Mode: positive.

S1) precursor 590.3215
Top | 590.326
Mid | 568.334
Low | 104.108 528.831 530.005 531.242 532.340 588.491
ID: Ion formula probably C30H50NNaO7P+. It comes off at 2.1 min.

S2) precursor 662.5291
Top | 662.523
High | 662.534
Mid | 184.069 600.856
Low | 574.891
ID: Ion formula probably C36H74N2O6P+. The selected precursor is its M+1 isotope peak. It comes off at 6.8 min.

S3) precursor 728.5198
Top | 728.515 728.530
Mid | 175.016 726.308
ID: Ion formula probably C40H75NO8P+. A better scan would help confirm this. It comes off at 6.9 min.

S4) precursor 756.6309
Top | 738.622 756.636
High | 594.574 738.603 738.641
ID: A weak lead: HexCer 38:1;O2, C44H85NO8, [M+H]+. A better scan would help confirm this. It comes off at 13.5 min.

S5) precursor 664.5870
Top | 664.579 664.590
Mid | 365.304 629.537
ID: Ion formula probably C41H78NO5+. It comes off at 13.9 min.

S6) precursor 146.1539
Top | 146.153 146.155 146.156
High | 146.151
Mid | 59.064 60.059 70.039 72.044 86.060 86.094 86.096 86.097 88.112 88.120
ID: Ion formula probably C8H20NO+. It comes off at 16.9 min.

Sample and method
Sample origin: Homo sapiens
Study design: Plasma lipidomics of women with cervical intraepithelial neoplasia grades 1 and 2/3, cervical cancer, and healthy controls. The study asks how plasma lipids change along progression from normal to precancer to cancer.
Preparation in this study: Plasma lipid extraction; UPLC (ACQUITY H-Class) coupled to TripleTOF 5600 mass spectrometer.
Material: plasma
Dataset: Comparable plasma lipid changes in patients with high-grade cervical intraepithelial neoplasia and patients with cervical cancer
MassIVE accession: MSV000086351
